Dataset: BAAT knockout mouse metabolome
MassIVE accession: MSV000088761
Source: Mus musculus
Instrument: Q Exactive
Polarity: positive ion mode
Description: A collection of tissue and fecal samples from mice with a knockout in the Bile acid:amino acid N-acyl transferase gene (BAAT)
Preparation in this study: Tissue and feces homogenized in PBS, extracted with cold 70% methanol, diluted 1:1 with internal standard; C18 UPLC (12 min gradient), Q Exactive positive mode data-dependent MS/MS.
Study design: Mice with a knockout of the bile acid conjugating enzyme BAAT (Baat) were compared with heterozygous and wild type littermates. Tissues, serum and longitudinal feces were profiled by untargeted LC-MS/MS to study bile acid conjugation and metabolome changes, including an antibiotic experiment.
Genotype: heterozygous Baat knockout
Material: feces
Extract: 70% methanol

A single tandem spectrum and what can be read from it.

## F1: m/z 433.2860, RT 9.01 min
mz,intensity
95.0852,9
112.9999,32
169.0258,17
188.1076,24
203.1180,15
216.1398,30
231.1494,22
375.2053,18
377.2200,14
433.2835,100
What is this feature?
Best ion formula, uncertain: C28H37N2O2+.
